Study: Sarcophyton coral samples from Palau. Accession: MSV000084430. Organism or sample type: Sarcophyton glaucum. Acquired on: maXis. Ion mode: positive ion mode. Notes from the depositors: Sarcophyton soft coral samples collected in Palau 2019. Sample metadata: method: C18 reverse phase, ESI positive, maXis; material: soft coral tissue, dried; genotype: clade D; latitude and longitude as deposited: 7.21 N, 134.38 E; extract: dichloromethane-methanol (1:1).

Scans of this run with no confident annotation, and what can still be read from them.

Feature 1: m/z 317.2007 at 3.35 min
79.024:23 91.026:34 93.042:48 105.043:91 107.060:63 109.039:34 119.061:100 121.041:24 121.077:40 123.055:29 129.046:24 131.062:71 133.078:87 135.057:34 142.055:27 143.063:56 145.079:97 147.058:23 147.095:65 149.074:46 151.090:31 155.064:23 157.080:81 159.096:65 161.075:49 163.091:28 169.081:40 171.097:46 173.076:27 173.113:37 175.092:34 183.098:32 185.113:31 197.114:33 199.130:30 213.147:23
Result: Small ions: 119.061 C7H7N2+, 107.060 C6H7N2+.

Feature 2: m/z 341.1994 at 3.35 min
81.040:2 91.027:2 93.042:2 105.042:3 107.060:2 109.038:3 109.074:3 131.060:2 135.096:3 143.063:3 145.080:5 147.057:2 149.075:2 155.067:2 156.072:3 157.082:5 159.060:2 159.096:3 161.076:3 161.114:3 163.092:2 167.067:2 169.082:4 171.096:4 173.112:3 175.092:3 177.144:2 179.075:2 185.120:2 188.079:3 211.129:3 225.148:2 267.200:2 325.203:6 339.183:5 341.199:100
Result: Small ions: 107.060 C6H7N2+.

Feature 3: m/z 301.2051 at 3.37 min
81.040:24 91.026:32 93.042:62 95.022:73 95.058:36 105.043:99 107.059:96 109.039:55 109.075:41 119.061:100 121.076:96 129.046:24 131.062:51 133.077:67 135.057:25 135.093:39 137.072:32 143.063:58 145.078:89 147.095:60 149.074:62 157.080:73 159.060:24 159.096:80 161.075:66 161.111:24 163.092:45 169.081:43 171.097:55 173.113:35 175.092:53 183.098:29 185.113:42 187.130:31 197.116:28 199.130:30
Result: Unassigned.

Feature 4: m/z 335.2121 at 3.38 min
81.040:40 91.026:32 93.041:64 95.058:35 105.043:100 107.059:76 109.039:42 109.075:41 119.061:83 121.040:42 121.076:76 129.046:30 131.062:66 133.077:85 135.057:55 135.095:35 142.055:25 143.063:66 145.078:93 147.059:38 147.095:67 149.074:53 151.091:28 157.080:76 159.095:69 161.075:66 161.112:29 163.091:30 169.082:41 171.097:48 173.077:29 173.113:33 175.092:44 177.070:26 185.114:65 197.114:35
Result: Small ions: 119.061 C7H7N2+, 109.039 C5H5N2O+.

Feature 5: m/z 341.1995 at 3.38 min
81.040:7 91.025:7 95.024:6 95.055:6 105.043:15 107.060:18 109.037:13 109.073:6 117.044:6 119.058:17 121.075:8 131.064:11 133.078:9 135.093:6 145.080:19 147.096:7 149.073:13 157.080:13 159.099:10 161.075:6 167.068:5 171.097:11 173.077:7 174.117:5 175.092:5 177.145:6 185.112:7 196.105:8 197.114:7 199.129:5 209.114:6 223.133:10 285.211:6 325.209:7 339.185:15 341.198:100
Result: Small ions: 107.060 C6H7N2+, 95.024 C4H3N2O+.

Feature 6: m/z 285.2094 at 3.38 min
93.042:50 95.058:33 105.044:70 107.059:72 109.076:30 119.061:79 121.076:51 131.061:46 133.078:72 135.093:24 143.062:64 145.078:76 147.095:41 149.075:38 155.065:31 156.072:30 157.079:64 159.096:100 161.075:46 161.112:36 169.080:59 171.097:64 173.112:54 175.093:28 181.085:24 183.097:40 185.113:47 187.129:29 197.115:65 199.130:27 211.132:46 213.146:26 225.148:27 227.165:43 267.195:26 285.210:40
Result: Small ions: 119.061 C7H7N2+, 109.076 C6H9N2+.

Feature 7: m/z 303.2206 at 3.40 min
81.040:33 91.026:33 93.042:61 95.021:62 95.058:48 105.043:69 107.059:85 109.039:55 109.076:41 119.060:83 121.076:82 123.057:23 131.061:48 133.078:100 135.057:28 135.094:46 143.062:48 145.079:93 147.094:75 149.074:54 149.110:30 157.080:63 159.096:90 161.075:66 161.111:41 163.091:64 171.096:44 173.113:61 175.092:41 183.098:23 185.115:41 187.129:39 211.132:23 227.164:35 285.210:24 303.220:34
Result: Mass differences fit H2O to 285.210.

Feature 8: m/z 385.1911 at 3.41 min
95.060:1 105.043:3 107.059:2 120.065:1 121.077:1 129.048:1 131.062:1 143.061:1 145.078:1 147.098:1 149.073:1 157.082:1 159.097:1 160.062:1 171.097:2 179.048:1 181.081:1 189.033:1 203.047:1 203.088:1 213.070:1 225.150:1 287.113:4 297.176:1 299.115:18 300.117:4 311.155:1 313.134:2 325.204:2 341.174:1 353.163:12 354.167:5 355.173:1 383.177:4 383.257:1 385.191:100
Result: Best ion formula, uncertain: C25H25N2O2+. A better scan would help confirm this.
